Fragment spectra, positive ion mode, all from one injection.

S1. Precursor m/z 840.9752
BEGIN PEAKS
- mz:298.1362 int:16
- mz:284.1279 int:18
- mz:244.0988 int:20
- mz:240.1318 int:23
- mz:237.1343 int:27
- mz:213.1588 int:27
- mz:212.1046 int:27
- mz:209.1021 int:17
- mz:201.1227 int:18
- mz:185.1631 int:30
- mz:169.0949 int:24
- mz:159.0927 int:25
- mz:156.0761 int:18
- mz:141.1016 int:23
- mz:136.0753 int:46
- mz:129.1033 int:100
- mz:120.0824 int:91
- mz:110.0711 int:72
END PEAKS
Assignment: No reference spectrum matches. Formula: undetermined. RT 6.8 min.

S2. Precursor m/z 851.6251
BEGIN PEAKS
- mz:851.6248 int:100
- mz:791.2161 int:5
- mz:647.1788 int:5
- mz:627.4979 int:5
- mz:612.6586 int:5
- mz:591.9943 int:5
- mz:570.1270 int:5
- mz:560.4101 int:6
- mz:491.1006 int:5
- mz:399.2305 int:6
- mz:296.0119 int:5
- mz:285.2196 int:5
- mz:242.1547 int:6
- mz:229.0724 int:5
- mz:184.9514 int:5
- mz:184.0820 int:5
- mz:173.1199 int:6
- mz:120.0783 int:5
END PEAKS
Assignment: Tentative composition C48H88N2O8P+. This ion alone may not settle the call. RT 11.3 min.

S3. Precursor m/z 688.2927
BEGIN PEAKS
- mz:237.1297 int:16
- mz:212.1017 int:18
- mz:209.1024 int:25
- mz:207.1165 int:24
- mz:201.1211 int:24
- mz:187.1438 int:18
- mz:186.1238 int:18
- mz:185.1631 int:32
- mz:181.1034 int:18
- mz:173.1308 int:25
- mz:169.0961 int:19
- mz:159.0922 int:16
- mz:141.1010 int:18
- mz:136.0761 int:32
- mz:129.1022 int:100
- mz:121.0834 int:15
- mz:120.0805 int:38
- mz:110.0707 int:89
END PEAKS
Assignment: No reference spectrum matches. Formula: undetermined. Low-mass fragments fit 136.0761 C8H10NO+, 120.0805 C8H10N+. Possible markers: 136.0761 (tyrosine immonium), 120.0805 (phenylalanine immonium). RT 6.8 min.

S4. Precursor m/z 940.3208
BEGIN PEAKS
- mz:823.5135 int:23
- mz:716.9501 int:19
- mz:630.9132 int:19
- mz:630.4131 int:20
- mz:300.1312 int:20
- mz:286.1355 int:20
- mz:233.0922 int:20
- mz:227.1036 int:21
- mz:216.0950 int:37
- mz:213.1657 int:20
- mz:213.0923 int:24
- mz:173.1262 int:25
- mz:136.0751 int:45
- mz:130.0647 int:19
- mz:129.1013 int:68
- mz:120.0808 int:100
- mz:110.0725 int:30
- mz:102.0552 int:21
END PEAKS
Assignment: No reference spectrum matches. Formula: undetermined. Low-mass fragments fit 130.0647 C9H8N+, 120.0808 C8H10N+, 102.0552 C4H8NO2+. Possible markers: 130.0647 (indole methylene), 120.0808 (phenylalanine immonium). RT 6.9 min.

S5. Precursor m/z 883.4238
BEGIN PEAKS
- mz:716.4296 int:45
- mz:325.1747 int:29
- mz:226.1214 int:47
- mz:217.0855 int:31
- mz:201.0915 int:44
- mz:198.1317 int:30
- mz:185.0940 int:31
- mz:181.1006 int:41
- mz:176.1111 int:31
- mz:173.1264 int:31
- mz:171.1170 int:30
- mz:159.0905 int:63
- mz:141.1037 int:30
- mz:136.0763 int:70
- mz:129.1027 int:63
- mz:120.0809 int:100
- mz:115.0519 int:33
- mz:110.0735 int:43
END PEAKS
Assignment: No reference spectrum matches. Formula: undetermined. Low-mass fragments fit 171.1170 C13H15+, 136.0763 C8H10NO+, 129.1027 C6H13N2O+, 120.0809 C8H10N+. Possible markers: 136.0763 (tyrosine immonium), 120.0809 (phenylalanine immonium). RT 7.3 min.

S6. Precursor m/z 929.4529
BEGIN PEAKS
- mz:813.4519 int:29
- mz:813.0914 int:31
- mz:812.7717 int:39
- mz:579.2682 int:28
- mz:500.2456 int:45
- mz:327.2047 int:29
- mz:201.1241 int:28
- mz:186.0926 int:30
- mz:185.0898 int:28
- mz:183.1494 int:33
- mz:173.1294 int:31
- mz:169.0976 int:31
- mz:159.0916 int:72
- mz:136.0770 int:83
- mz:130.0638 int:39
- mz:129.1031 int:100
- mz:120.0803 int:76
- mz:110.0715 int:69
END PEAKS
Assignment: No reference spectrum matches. Formula: undetermined. Low-mass fragments fit 129.1031 C6H13N2O+, 120.0803 C8H10N+. Possible markers: 120.0803 (phenylalanine immonium). RT 6.8 min.

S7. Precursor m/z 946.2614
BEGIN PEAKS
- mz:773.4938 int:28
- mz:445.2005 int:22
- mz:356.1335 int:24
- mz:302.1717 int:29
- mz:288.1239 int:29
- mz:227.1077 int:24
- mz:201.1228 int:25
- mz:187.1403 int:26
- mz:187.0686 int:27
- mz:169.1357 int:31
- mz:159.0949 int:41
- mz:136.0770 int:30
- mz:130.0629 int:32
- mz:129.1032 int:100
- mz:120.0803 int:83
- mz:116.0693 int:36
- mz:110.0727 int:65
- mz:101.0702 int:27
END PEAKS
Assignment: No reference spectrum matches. Formula: undetermined. Low-mass fragments fit 129.1032 C6H13N2O+, 120.0803 C8H10N+, 116.0693 C5H10NO2+, 101.0702 C4H9N2O+. Possible markers: 120.0803 (phenylalanine immonium). RT 6.9 min.

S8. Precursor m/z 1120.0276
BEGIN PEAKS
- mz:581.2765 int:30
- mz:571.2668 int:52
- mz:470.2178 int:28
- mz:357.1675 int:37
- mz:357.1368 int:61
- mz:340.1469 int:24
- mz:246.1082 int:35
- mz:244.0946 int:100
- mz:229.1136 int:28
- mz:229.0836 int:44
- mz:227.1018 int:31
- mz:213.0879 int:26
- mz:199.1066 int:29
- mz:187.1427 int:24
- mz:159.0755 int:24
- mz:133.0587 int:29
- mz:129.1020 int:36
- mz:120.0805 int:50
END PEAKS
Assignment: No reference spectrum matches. Formula: undetermined. Low-mass fragments fit 120.0805 C8H10N+. Possible markers: 120.0805 (phenylalanine immonium). RT 7.0 min.

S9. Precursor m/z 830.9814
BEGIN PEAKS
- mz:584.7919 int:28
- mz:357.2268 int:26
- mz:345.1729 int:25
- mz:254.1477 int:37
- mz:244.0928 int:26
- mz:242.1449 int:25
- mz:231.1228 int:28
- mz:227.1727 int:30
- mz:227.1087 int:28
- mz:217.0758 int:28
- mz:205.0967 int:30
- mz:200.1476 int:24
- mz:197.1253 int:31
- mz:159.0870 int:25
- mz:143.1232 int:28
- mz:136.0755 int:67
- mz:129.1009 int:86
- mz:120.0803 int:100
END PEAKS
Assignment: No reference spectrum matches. Formula: undetermined. Low-mass fragments fit 120.0803 C8H10N+. Possible markers: 120.0803 (phenylalanine immonium). RT 7.7 min.

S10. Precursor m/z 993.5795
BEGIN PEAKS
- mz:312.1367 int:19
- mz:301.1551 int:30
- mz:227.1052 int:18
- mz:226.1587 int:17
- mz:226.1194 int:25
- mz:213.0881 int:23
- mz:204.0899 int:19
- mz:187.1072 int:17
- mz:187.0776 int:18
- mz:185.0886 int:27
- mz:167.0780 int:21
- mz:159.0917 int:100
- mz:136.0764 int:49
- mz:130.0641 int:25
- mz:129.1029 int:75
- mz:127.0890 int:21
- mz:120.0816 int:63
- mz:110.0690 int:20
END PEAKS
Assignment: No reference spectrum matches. Formula: undetermined. Low-mass fragments fit 136.0764 C8H10NO+, 129.1029 C6H13N2O+, 120.0816 C8H10N+. Possible markers: 136.0764 (tyrosine immonium), 120.0816 (phenylalanine immonium). RT 7.1 min.

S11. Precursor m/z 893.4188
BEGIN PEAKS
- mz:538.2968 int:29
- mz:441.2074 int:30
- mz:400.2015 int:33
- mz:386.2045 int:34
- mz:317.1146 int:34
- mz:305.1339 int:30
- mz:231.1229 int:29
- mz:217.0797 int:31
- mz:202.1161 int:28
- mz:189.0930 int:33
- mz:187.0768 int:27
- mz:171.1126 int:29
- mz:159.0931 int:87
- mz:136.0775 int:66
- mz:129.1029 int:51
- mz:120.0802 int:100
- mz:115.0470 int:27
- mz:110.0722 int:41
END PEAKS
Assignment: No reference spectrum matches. Formula: undetermined. Low-mass fragments fit 129.1029 C6H13N2O+, 120.0802 C8H10N+. Possible markers: 120.0802 (phenylalanine immonium). RT 7.3 min.

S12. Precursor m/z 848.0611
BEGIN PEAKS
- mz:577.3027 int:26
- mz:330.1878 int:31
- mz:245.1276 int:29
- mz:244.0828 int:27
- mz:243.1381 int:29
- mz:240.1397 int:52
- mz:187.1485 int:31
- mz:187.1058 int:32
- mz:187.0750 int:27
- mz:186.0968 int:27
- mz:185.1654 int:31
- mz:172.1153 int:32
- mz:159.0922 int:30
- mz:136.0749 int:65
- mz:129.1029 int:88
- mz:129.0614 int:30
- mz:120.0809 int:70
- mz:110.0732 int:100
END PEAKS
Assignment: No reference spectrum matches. Formula: undetermined. Low-mass fragments fit 129.1029 C6H13N2O+, 120.0809 C8H10N+. Possible markers: 120.0809 (phenylalanine immonium). RT 7.0 min.

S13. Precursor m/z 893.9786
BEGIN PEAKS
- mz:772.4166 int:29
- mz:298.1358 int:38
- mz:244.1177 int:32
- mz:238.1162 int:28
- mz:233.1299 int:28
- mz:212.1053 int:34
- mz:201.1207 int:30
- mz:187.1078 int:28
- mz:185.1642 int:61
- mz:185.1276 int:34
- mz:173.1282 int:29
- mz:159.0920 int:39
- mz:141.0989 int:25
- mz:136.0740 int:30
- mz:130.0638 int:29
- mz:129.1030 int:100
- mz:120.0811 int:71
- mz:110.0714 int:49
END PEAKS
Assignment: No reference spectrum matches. Formula: undetermined. Low-mass fragments fit 129.1030 C6H13N2O+, 120.0811 C8H10N+. Possible markers: 120.0811 (phenylalanine immonium). RT 6.8 min.

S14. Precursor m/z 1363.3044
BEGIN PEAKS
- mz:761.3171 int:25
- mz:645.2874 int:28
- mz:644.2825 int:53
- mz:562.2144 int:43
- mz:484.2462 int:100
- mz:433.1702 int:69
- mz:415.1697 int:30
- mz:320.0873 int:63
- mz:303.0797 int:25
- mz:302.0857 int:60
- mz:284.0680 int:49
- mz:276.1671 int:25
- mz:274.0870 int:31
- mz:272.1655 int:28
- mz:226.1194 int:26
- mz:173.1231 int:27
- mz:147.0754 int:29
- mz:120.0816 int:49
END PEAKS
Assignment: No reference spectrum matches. Formula: undetermined. Low-mass fragments fit 147.0754 C5H11N2O3+, 120.0816 C8H10N+. Possible markers: 120.0816 (phenylalanine immonium). RT 8.0 min.

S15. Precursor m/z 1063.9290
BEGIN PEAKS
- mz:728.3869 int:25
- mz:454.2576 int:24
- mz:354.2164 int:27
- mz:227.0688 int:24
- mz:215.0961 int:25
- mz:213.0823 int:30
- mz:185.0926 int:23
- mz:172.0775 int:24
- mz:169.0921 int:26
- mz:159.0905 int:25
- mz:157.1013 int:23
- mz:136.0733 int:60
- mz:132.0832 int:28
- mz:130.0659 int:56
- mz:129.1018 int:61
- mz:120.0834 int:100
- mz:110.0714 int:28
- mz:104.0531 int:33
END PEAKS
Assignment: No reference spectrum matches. Formula: undetermined. Low-mass fragments fit 157.1013 C12H13+, 130.0659 C9H8N+. Possible markers: 130.0659 (indole methylene). RT 7.2 min.

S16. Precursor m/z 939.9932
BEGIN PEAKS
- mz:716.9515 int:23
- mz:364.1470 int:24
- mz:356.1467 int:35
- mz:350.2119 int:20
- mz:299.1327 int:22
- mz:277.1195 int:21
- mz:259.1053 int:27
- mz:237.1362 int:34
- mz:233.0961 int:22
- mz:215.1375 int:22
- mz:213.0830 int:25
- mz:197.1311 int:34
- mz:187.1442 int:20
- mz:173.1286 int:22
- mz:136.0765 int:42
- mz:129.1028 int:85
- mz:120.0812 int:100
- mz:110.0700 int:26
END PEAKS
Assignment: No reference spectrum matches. Formula: undetermined. Low-mass fragments fit 136.0765 C8H10NO+, 129.1028 C6H13N2O+, 120.0812 C8H10N+. Possible markers: 136.0765 (tyrosine immonium), 120.0812 (phenylalanine immonium). RT 6.8 min.

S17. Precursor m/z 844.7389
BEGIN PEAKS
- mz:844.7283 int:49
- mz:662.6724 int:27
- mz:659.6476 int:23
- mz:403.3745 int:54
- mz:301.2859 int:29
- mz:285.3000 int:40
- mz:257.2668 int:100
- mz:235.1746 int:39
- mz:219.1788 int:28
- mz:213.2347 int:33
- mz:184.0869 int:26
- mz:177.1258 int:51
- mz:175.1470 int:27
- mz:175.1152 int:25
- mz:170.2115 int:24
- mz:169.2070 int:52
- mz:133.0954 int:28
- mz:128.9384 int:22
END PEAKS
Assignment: Tentative composition C53H98NO6+. RT 12.6 min.

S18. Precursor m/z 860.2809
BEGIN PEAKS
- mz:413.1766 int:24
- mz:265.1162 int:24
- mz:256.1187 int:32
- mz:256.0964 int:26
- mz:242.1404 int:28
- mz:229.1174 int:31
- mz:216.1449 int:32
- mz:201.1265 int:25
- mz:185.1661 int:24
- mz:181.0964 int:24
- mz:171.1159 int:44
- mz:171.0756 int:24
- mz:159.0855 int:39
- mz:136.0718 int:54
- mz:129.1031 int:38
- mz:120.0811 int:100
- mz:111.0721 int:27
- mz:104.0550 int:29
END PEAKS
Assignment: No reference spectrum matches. Formula: undetermined. Low-mass fragments fit 129.1031 C6H13N2O+, 120.0811 C8H10N+. Possible markers: 120.0811 (phenylalanine immonium). RT 8.1 min.

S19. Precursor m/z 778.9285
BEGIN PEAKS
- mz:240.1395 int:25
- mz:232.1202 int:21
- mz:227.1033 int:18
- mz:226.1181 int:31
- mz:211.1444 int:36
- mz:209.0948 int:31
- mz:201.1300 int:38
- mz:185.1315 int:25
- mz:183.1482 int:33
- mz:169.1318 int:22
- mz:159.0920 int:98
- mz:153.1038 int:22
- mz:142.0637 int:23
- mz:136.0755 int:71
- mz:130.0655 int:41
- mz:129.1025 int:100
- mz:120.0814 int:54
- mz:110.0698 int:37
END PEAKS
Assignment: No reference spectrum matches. Formula: undetermined. Low-mass fragments fit 130.0655 C9H8N+, 120.0814 C8H10N+. Possible markers: 130.0655 (indole methylene), 120.0814 (phenylalanine immonium). RT 7.3 min.

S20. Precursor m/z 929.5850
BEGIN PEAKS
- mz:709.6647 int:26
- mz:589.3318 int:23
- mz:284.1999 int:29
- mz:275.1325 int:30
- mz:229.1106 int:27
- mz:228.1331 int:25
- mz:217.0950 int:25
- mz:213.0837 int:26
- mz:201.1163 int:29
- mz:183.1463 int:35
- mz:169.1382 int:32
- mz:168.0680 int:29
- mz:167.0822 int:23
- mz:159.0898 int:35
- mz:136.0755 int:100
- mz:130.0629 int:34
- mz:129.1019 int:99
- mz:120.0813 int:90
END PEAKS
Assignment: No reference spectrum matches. Formula: undetermined. Low-mass fragments fit 120.0813 C8H10N+. Possible markers: 120.0813 (phenylalanine immonium). RT 7.3 min.

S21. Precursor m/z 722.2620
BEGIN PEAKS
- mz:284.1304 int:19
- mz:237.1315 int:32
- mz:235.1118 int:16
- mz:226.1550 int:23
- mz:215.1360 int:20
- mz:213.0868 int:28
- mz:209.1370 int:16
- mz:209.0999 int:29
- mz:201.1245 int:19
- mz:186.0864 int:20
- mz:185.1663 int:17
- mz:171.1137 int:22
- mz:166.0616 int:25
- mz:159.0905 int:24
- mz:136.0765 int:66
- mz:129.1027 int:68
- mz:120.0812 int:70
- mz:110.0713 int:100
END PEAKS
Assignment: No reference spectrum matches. Formula: undetermined. Low-mass fragments fit 136.0765 C8H10NO+, 129.1027 C6H13N2O+, 120.0812 C8H10N+. Possible markers: 136.0765 (tyrosine immonium), 120.0812 (phenylalanine immonium). RT 6.9 min.

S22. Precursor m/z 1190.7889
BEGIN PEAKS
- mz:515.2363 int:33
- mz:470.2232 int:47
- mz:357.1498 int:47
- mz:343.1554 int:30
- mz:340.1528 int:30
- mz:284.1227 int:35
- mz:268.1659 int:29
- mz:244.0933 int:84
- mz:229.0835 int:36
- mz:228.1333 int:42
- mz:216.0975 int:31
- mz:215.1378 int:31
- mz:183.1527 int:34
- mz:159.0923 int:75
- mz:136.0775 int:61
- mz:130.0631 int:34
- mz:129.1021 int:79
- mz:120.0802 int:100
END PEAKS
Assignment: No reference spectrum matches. Formula: undetermined. Low-mass fragments fit 120.0802 C8H10N+. Possible markers: 120.0802 (phenylalanine immonium). RT 7.1 min.

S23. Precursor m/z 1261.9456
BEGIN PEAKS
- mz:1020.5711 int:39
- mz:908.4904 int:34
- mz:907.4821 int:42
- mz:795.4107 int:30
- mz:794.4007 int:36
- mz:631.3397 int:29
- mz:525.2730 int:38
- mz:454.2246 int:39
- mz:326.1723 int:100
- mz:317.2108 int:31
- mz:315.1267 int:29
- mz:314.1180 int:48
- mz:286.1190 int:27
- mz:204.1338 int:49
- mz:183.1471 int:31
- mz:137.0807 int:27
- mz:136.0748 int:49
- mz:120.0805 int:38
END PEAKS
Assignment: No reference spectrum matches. Formula: undetermined. Low-mass fragments fit 120.0805 C8H10N+. Possible markers: 120.0805 (phenylalanine immonium). RT 7.4 min.

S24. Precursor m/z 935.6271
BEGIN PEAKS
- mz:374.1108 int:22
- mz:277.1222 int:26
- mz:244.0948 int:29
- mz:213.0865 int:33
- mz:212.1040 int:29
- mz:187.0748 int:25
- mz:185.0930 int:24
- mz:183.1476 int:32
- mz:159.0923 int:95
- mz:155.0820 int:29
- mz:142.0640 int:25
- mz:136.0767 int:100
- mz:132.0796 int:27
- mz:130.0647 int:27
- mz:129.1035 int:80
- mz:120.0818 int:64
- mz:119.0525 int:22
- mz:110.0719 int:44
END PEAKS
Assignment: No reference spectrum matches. Formula: undetermined. Low-mass fragments fit 130.0647 C9H8N+. Possible markers: 130.0647 (indole methylene). RT 7.1 min.

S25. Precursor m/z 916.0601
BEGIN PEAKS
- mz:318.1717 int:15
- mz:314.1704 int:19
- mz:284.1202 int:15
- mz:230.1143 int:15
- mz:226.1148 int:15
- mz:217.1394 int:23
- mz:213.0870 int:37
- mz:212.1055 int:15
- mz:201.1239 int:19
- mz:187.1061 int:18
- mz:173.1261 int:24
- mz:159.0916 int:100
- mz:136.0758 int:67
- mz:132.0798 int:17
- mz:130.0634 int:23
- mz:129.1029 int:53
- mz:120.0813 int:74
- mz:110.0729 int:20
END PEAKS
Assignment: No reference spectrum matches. Formula: undetermined. Low-mass fragments fit 129.1029 C6H13N2O+, 120.0813 C8H10N+. Possible markers: 120.0813 (phenylalanine immonium). RT 7.1 min.

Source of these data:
Species: Homo sapiens
Instrument: maXis
Method: aqueous extract, maXis
Material: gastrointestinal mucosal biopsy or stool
Dataset: Human dataset
Keywords: Human, Gastrointestinal tract
MassIVE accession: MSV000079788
